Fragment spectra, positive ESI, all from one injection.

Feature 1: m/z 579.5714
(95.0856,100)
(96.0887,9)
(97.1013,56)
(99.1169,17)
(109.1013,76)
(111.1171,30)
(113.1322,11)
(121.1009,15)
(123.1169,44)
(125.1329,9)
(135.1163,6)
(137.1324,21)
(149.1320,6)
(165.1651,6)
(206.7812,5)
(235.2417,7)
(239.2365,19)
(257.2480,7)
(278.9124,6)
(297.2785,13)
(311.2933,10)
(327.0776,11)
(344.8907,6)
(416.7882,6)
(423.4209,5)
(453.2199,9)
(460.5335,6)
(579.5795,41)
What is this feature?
Tentative formulas, best first: C38H75O3+, score 0.84. If right, neutral C38H74O3, [M+H]+. Under C38H75O3+: peaks explained: 423.4209 C28H55O2+, 311.2933 C20H39O2+, 297.2785 C19H37O2+, 257.2480 C16H33O2+, 239.2365 C16H31O+, 235.2417 C17H31+, 149.1320 C11H17+, 137.1324 C10H17+, 135.1163 C10H15+, 125.1329 C9H17+, 123.1169 C9H15+, 121.1009 C9H13+, 113.1322 C8H17+, 111.1171 C8H15+, 109.1013 C8H13+, 99.1169 C7H15+, 97.1013 C7H13+, 95.0856 C7H11+. tR 65.3 min.

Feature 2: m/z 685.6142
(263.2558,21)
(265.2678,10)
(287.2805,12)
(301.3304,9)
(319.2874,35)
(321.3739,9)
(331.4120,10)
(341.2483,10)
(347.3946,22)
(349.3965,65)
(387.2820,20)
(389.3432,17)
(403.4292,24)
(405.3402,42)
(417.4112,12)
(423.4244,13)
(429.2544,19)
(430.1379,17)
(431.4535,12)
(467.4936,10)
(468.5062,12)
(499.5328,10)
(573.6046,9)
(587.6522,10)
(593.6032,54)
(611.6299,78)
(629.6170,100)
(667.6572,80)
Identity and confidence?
Tentative composition C45H81O4+. A better scan would help confirm this. tR 65.0 min.

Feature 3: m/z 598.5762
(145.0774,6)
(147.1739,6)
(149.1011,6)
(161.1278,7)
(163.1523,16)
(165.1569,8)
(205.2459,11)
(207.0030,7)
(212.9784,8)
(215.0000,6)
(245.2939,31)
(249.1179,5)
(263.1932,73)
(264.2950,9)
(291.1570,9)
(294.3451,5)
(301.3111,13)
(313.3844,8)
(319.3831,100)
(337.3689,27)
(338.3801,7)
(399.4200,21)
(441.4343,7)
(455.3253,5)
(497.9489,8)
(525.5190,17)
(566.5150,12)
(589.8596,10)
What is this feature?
Tentative composition C37H76NO4+. Much of the strong signal is not assigned to this ion. tR 64.3 min.

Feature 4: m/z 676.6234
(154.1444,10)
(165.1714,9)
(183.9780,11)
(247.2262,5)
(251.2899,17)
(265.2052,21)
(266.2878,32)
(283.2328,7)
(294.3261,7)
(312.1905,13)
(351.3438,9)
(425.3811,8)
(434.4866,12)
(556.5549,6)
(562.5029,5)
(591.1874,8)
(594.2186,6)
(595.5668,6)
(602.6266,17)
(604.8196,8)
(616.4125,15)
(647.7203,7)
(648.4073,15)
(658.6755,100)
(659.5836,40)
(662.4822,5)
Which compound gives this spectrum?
Tentative composition C43H82NO4+. A better scan would help confirm this. tR 64.5 min.

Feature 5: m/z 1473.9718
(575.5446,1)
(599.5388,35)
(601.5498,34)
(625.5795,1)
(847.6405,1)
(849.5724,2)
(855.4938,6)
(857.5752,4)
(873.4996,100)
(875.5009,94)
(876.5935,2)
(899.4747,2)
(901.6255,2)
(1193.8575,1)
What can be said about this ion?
Tentative composition C81H144NaO17P2+. A better scan would help confirm this. Much of the strong signal is not assigned to this ion. tR 64.3 min.

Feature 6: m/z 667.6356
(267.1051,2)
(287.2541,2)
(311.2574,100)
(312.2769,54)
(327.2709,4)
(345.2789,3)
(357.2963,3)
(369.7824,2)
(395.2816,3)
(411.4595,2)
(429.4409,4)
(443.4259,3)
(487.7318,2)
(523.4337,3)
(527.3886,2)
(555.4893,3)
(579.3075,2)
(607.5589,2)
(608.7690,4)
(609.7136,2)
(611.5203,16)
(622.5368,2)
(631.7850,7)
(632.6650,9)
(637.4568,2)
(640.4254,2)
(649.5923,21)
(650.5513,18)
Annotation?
Tentative formulas, best first: C41H83N2O4+, score 0.18. tR 64.7 min.

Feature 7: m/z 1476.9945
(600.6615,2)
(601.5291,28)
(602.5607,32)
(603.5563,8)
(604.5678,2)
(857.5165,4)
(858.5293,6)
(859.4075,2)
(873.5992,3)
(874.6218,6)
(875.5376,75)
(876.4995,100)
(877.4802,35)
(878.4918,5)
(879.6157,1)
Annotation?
Tentative composition C81H146NaO17P2+. The selected precursor is its M+1 isotope peak. tR 64.9 min.

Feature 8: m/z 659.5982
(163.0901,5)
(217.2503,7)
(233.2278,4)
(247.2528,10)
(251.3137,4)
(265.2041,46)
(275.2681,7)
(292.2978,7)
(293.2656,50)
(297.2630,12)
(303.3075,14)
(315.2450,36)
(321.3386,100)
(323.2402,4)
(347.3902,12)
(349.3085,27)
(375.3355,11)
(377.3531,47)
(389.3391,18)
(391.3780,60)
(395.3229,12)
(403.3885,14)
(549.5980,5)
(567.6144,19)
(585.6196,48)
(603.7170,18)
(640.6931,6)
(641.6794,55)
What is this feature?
Tentative composition C43H79O4+. tR 64.4 min.

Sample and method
Source: Homo sapiens
Mass spectrometer: LTQ Orbitrap Velos
Sample: treatment: mock infection; extract: MPLEx chloroform/methanol, organic phase (lipids); material: cultured lung cells, lipid extract; strain: Calu-3; method: lipidomics LC-MS/MS, positive mode, C18 column, LTQ Orbitrap Velos; time: 36 h
Dataset: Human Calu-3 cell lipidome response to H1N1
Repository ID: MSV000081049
